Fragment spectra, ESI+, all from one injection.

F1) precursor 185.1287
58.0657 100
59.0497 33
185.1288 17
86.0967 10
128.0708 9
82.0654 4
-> C9H17N2O2+; most likely C9H16N2O2 as [M+H]+. No structure assigned. Elutes at 134 s.
Peak formulas, by exact mass: m/z 58.0657 C3H8N+ (C6H9NO2 lost); m/z 59.0497 C3H7O+ (C6H10N2O lost); m/z 82.0654 C5H8N+ (C4H9NO2 lost); m/z 86.0967 C5H12N+ (C4H5NO2 lost); m/z 128.0708 C6H10NO2+ (C3H7N lost); m/z 185.1288 C9H17N2O2+ (precursor)
Candidates for C9H16N2O2 [M+H]+, with the chance of each: 3,3-dimethyl-6-propan-2-ylpiperazine-2,5-dione, CC(C)C1NC(=O)C(C)(C)NC1=O: 0.17; something else: 0.83

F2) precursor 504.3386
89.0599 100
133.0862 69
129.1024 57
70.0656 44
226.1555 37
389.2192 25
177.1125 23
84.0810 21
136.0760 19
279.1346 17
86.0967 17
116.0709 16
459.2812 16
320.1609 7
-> Best ion formula, uncertain: C22H50NO11+. Elutes at 167 s.
Peak formulas, by exact mass: m/z 89.0599 C4H9O2+; m/z 133.0862 C6H13O3+; m/z 177.1125 C8H17O4+; m/z 459.2812 C20H43O11+ (C2H7N lost)

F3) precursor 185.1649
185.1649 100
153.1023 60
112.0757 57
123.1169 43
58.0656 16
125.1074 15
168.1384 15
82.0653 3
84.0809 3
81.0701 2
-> Ion formula C10H21N2O+; adduct and structure open. Elutes at 20 s.
Peak formulas, by exact mass: m/z 58.0656 C3H8N+ (C7H13NO lost); m/z 81.0701 C6H9+ (C4H12N2O lost); m/z 82.0653 C5H8N+ (C5H13NO lost); m/z 84.0809 C5H10N+ (C5H11NO lost); m/z 112.0757 C6H10NO+ (C4H11N lost); m/z 123.1169 C9H15+ (CH6N2O lost); m/z 125.1074 C7H13N2+ (C3H8O lost); m/z 168.1384 C10H18NO+ (NH3 lost); m/z 185.1649 C10H21N2O+ (precursor)

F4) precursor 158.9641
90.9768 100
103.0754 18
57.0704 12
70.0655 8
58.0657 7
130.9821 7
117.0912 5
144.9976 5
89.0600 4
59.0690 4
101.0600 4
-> Not annotated. Elutes at 22 s.

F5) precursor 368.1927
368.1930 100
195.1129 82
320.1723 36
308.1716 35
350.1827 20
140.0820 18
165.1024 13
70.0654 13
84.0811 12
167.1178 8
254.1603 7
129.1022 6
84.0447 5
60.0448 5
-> Best ion formula, uncertain: C16H26N5O5+. Elutes at 31 s.
Peak formulas, by exact mass: m/z 60.0448 C2H6NO+; m/z 70.0654 C4H8N+; m/z 84.0447 C4H6NO+; m/z 84.0811 C5H10N+; m/z 129.1022 C6H13N2O+; m/z 140.0820 C6H10N3O+; m/z 165.1024 C9H13N2O+; m/z 167.1178 C9H15N2O+; m/z 195.1129 C10H15N2O2+ (C6H11N3O3 lost); m/z 308.1716 C14H22N5O3+ (C2H4O2 lost); m/z 320.1723 C15H22N5O3+ (CH4O2 lost); m/z 350.1827 C16H24N5O4+ (H2O lost); m/z 368.1930 C16H26N5O5+ (precursor)

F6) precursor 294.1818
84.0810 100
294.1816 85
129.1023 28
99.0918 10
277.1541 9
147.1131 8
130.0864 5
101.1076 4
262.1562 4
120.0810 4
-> [M+H]+ of C15H23N3O3; a weak lead is Lysylphenylalanine, NCCCCC(N)C(=O)NC(Cc1ccccc1)C(=O)O or something close to it. Likely class: Carboxylic acids and derivatives. Elutes at 120 s.
Peak formulas, by exact mass: m/z 84.0810 C5H10N+; m/z 99.0918 C5H11N2+ (C10H13NO3 lost); m/z 101.1076 C5H13N2+ (C10H11NO3 lost); m/z 120.0810 C8H10N+ (C7H14N2O3 lost); m/z 129.1023 C6H13N2O+ (C9H11NO2 lost); m/z 130.0864 C6H12NO2+ (C9H12N2O lost); m/z 147.1131 C6H15N2O2+ (C9H9NO lost); m/z 262.1562 C14H20N3O2+ (CH4O lost); m/z 277.1541 C15H21N2O3+ (NH3 lost); m/z 294.1816 C15H24N3O3+ (precursor)
Candidates for C15H23N3O3 [M+H]+, with the chance of each: Lysylphenylalanine, NCCCCC(N)C(=O)NC(Cc1ccccc1)C(=O)O: 0.35; phenylalanyllysine, NCCCCC(NC(=O)C(N)Cc1ccccc1)C(=O)O: 0.06; something else: 0.59

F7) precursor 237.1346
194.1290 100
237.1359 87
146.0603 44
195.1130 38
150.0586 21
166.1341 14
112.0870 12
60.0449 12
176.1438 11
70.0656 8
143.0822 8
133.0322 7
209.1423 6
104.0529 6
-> Best ion formula, uncertain: C11H17N4O2+. Elutes at 25 s.
Peak formulas, by exact mass: m/z 60.0449 C2H6NO+ (C9H11N3O lost); m/z 70.0656 C4H8N+ (C7H9N3O2 lost); m/z 112.0870 C5H10N3+ (C6H7NO2 lost); m/z 143.0822 C6H11N2O2+ (C5H6N2 lost); m/z 146.0603 C9H8NO+ (C2H9N3O lost); m/z 166.1341 C9H16N3+ (C2HNO2 lost); m/z 194.1290 C10H16N3O+ (HNCO lost); m/z 195.1130 C10H15N2O2+ (CH2N2 lost); m/z 237.1359 C11H17N4O2+ (precursor)

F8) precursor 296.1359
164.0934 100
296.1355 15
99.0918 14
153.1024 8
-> C12H18N5O4+; most likely C12H17N5O4 as [M+H]+. No structure assigned. Likely class: Purine nucleosides. Elutes at 52 s.
Peak formulas, by exact mass: m/z 99.0918 C5H11N2+ (C7H7N3O4 lost); m/z 153.1024 C8H13N2O+ (C4H5N3O3 lost); m/z 164.0934 C7H10N5+ (C5H8O4 lost); m/z 296.1355 C12H18N5O4+ (precursor)
Candidates for C12H17N5O4 [M+H]+, with the chance of each: N6,N6-Dimethyladenosine, CN(C)c1ncnc2c1ncn2C1OC(CO)C(O)C1O: 0.44; n6-ethyladenosine, CCNc1ncnc2c1ncn2C1OC(CO)C(O)C1O: 0.07; CNc1nc(C)nc2c1ncn2C1OC(CO)C(O)C1O: 0.04; something else: 0.45

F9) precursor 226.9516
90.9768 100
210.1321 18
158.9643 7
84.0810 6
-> Likely salt cluster ion: C3H3O6Na4+. Elutes at 21 s.

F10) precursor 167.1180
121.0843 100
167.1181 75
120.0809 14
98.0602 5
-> Best ion formula, uncertain: C9H15N2O+. Some main peaks are unassigned, so the spectrum may be mixed. Elutes at 27 s.

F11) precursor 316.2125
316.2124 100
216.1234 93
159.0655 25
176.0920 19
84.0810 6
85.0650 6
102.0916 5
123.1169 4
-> Tentatively COC(=O)CCC(=O)OCCN1C(C)(C)CC(O)CC1(C)C (C16H29NO5, [M+H]+). Elutes at 76 s.
Peak formulas, by exact mass: m/z 84.0810 C5H10N+; m/z 85.0650 C5H9O+; m/z 102.0916 C5H12NO+; m/z 123.1169 C9H15+ (C7H15NO5 lost); m/z 159.0655 C7H11O4+ (C9H19NO lost); m/z 176.0920 C7H14NO4+ (C9H16O lost); m/z 216.1234 C10H18NO4+ (C6H12O lost); m/z 316.2124 C16H30NO5+ (precursor)
Candidates for C16H29NO5 [M+H]+, with the chance of each: COC(=O)CCC(=O)OCCN1C(C)(C)CC(O)CC1(C)C: 0.65; C=C(CC(=O)OC)OOCCN1C(C)(C)CC(O)CC1(C)C: 0.06; COC(=O)CCC(=O)OCCN1C(C)(C)CCC(O)C1(C)C: 0.03; something else: 0.26

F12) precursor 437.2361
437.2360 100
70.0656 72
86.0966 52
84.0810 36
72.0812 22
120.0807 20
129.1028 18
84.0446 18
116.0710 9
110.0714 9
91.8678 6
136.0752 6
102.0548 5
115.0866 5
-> By mass alone: 129.1028 C6H13N2O+, 120.0807 C8H10N+, 116.0710 C5H10NO2+, 115.0866 C5H11N2O+, 110.0714 C5H8N3+, 102.0548 C4H8NO2+, 86.0966 C5H12N+, 84.0810 C5H10N+, 84.0446 C4H6NO+, 72.0812 C4H10N+, 70.0656 C4H8N+. Tentative formulas, best first: C16H33N6O8+, score 0.09. Elutes at 160 s.

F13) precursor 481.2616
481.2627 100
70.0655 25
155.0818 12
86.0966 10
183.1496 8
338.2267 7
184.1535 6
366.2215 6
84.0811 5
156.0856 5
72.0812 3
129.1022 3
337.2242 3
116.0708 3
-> By mass alone: 155.0818 C7H11N2O2+, 129.1022 C6H13N2O+, 116.0708 C5H10NO2+, 86.0966 C5H12N+, 84.0811 C5H10N+, 72.0812 C4H10N+, 70.0655 C4H8N+. Elutes at 167 s.

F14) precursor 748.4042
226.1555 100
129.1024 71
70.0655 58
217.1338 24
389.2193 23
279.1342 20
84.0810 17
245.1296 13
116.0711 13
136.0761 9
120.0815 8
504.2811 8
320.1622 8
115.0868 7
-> By mass alone: 136.0761 C8H10NO+, 129.1024 C6H13N2O+, 120.0815 C8H10N+, 116.0711 C5H10NO2+, 115.0868 C5H11N2O+, 84.0810 C5H10N+, 70.0655 C4H8N+. Elutes at 168 s.

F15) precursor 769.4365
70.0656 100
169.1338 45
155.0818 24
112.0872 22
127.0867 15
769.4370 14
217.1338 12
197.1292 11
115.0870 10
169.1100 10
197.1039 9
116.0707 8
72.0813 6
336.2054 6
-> By mass alone: 169.1338 C9H17N2O+, 155.0818 C7H11N2O2+, 127.0867 C6H11N2O+, 116.0707 C5H10NO2+, 115.0870 C5H11N2O+, 112.0872 C5H10N3+, 72.0813 C4H10N+, 70.0656 C4H8N+. Elutes at 169 s.

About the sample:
Organism listed for the study: Bacteria
MS platform: Q Exactive
Strain: JB182
Project: Cheese culture extracts 20190516
Accession: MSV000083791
